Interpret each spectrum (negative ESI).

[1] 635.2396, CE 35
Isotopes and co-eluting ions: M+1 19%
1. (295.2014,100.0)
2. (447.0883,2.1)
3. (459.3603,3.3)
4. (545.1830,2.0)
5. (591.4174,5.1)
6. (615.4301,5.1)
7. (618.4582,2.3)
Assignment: Candidate ion formulas, none certain: C37H35N2O8- (score 0.37, explains 48%). Retention time: 1500 s.

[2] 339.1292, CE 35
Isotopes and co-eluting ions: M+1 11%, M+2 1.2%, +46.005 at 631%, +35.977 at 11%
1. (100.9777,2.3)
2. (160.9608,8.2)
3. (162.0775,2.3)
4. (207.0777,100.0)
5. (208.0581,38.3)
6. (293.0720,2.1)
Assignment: Composition C13H23O10-; not identified further. A better scan would help confirm this. Much of the strong signal is not assigned to this ion. Retention time: 1490 s.

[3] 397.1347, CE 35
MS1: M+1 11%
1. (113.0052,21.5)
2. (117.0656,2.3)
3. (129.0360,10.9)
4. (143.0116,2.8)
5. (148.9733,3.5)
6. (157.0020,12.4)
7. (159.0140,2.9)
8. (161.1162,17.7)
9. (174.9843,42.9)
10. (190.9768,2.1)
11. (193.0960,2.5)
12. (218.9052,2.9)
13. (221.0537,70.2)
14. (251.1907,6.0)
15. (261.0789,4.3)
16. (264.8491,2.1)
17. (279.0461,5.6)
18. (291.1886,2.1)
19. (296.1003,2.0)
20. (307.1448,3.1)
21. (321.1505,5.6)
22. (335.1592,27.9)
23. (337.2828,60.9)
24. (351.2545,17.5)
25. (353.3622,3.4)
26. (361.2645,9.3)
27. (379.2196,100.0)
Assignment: Composition C15H25O12-; not identified further. A better scan would help confirm this. Much of the strong signal is not assigned to this ion. Retention time: 1508 s.

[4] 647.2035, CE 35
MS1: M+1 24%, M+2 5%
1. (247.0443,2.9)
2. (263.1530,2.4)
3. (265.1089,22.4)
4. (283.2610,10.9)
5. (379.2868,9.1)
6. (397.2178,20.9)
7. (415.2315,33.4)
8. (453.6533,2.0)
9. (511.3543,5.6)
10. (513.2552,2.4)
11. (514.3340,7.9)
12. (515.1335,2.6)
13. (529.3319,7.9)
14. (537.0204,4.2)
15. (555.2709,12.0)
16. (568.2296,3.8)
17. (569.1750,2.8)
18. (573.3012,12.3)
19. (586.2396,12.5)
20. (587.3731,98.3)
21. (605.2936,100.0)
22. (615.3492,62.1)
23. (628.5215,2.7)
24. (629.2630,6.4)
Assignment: Best ion formula, uncertain: C24H39O20-. Much of the strong signal is not assigned to this ion. Retention time: 1479 s.

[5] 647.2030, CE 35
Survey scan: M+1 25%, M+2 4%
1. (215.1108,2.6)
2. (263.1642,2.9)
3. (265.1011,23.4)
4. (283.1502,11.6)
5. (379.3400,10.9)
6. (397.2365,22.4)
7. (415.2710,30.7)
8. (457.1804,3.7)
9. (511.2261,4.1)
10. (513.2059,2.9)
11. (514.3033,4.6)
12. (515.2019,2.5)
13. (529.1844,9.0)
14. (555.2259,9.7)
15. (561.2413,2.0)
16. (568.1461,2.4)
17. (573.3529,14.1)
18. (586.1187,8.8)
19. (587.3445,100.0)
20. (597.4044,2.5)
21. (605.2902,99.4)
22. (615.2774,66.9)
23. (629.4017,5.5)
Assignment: Best ion formula, uncertain: C24H39O20-. Much of the strong signal is not assigned to this ion. Retention time: 1481 s.

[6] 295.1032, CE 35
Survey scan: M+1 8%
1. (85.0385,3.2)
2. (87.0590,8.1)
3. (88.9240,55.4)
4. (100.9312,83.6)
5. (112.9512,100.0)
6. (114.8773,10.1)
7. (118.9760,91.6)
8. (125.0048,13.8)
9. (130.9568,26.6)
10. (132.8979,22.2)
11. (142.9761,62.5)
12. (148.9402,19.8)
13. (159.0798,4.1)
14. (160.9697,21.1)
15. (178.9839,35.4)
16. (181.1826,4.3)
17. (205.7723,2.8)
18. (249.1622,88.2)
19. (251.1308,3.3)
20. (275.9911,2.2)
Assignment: Composition C11H19O9-; not identified further. A better scan would help confirm this. Much of the strong signal is not assigned to this ion. Retention time: 1503 s.

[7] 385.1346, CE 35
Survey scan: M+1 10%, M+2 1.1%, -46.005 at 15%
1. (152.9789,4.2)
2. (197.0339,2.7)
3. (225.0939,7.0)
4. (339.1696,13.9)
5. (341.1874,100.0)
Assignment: Composition C14H25O12-; not identified further. Another ion of the same compound would help confirm this. Much of the strong signal is not assigned to this ion. Retention time: 1493 s.

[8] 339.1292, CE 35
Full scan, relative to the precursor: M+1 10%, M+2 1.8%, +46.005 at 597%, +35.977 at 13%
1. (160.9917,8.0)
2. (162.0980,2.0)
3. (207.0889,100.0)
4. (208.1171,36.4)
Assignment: Composition C13H23O10-; not identified further. A better scan would help confirm this. Retention time: 1488 s.

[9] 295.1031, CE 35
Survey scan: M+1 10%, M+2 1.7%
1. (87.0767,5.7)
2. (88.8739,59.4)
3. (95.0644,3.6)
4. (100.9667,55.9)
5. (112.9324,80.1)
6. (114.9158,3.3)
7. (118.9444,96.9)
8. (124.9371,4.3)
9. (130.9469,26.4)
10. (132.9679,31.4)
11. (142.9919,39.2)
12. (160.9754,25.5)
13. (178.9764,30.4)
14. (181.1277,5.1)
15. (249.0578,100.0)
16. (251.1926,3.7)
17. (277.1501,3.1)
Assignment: Composition C11H19O9-; not identified further. A better scan would help confirm this. Much of the strong signal is not assigned to this ion. Retention time: 1505 s.

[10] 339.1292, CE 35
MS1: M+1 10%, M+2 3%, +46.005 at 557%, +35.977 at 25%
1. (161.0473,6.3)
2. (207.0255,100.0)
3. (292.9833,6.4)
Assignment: Composition C13H23O10-; not identified further. A better scan would help confirm this. Much of the strong signal is not assigned to this ion. Retention time: 1516 s.

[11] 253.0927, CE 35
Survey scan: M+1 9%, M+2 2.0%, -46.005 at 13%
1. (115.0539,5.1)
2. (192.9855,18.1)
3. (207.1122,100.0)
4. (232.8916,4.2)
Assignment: Best ion formula, uncertain: C9H17O8-. A better scan would help confirm this. Much of the strong signal is not assigned to this ion. Retention time: 1496 s.

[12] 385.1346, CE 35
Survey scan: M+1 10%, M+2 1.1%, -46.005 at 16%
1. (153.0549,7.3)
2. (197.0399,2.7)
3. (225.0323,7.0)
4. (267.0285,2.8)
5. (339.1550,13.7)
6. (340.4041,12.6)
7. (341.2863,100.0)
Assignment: Composition C14H25O12-; not identified further. Another ion of the same compound would help confirm this. Much of the strong signal is not assigned to this ion. Retention time: 1492 s.

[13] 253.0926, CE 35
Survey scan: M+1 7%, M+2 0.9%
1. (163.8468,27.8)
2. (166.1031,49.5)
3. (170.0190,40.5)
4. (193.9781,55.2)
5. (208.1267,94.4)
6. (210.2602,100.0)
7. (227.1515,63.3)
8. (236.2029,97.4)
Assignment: Best ion formula, uncertain: C9H17O8-. A better scan would help confirm this. Much of the strong signal is not assigned to this ion. Retention time: 1478 s.

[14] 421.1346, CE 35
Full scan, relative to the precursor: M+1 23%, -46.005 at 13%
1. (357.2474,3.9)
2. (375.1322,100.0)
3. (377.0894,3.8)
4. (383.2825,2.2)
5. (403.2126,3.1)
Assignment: Best ion formula, uncertain: C17H25O12-. Retention time: 1512 s.

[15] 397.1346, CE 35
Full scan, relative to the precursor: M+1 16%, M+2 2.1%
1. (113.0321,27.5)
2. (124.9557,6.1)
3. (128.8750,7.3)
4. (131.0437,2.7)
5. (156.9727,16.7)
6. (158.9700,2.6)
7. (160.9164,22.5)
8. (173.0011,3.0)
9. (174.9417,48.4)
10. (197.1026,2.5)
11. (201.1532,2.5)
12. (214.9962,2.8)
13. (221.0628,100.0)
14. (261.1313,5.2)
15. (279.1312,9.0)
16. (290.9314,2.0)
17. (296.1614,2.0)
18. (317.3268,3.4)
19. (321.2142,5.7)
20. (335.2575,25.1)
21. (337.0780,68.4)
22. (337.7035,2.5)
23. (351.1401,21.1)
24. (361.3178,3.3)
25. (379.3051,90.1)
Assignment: Composition C15H25O12-; not identified further. A better scan would help confirm this. Much of the strong signal is not assigned to this ion. Retention time: 1510 s.

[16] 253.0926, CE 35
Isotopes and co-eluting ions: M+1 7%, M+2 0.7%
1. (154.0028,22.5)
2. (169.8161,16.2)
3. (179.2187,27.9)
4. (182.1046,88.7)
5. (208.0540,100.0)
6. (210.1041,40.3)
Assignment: Best ion formula, uncertain: C9H17O8-. Much of the strong signal is not assigned to this ion. Retention time: 1482 s.

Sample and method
Listed for the study as a whole: Petroselinum crispum, blank sample
Instrument: LTQ-FT (Thermo Fisher Scientific)
This injection: treatment: cultivation shelf grown; organism: Petroselinum crispum; tissue: shoot
Dataset: LC-MS analysis of parsley
